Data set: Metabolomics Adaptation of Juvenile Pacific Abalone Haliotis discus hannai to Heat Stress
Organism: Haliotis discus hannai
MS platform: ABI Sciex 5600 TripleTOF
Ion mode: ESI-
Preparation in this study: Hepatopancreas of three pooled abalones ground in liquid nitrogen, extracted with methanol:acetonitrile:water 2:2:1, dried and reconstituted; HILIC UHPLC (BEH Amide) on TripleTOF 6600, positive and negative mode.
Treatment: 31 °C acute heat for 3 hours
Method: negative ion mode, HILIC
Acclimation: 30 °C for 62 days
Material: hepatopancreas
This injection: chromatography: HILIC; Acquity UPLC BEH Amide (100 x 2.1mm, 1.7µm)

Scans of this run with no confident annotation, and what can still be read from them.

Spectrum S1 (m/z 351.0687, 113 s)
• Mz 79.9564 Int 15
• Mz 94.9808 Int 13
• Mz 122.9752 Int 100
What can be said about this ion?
Likely inorganic or metal-containing ion. Estimated probability 0.80. The spectrum may be mixed.

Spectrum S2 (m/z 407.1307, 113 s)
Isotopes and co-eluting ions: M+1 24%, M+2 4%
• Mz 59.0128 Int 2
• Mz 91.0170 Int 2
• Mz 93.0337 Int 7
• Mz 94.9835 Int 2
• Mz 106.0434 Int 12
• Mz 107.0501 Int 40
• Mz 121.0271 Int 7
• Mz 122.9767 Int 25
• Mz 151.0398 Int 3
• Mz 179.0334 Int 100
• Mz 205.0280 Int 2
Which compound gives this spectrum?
Candidate ion formulas, none certain: C14H24N4O8P- (score 0.17, explains 91%).

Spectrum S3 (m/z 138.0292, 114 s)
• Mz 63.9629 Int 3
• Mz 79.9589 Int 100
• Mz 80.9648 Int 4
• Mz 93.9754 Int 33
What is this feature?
Likely inorganic or metal-containing ion. Estimated probability 0.80.

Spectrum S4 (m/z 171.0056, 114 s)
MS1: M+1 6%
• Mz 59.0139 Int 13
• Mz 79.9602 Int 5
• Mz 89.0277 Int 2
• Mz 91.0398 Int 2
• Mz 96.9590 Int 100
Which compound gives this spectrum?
Best ion formula, uncertain: C3H8O6P-. This spectrum alone may not be enough to confirm it. Some main peaks are unassigned, so the spectrum may be mixed.

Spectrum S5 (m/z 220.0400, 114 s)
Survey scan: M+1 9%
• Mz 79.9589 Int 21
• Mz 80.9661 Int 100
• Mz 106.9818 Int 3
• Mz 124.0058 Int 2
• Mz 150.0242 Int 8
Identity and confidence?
Candidate ion formulas, none certain: C6H10N3O4S- (score 0.22, explains 94%).

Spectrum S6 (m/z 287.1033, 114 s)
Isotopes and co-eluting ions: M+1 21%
• Mz 41.9990 Int 84 <CNO->
• Mz 59.0139 Int 100 <C2H3O2->
• Mz 66.0362 Int 2
• Mz 94.0299 Int 23 <C5H4NO->
• Mz 111.0208 Int 7 <C4H3N2O2->
• Mz 122.9752 Int 7
• Mz 136.0417 Int 3
• Mz 137.0335 Int 2
• Mz 140.9818 Int 3
• Mz 184.0606 Int 46
• Mz 225.1566 Int 5
• Mz 227.0647 Int 9
Identity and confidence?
Best ion formula, uncertain: C15H15N2O4-. Estimated probability 0.54.

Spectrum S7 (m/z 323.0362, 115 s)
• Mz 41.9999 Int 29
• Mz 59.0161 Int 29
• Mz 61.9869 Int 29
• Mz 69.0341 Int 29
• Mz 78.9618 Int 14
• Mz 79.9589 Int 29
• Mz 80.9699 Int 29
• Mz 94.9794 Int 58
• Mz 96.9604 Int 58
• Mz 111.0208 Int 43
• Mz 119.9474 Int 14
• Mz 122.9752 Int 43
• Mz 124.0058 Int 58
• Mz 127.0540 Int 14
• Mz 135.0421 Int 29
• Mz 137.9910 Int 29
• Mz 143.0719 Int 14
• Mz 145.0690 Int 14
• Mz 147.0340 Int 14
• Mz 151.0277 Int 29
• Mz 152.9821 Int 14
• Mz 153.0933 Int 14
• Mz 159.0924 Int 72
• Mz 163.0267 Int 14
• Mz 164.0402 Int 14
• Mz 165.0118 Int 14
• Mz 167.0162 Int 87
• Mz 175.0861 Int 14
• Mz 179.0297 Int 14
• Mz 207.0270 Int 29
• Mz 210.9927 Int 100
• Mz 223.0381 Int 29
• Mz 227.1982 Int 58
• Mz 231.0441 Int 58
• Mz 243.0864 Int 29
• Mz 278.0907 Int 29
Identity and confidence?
Candidate ion formulas, none certain: C10H15N2O6S2- (score 0.18, explains 72%).

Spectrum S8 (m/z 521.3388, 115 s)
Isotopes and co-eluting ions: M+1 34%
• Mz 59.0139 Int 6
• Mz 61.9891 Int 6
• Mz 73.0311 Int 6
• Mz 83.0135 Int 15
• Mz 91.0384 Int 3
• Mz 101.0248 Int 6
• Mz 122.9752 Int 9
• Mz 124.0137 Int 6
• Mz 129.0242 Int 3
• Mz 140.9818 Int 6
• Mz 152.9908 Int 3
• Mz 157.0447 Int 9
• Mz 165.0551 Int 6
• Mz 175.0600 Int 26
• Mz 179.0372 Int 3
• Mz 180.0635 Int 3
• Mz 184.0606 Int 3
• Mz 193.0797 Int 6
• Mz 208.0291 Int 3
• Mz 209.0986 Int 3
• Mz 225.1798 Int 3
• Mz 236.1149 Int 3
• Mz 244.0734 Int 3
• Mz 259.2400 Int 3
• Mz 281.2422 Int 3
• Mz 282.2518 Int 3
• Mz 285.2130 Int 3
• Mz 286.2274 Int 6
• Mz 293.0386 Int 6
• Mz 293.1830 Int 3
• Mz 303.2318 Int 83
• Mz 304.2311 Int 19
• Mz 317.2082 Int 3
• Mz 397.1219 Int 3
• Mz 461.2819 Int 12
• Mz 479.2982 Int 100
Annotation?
Neutral losses: C3H6 to 479.2982. By mass alone: 73.0311 C3H5O2-, 59.0139 C2H3O2-.
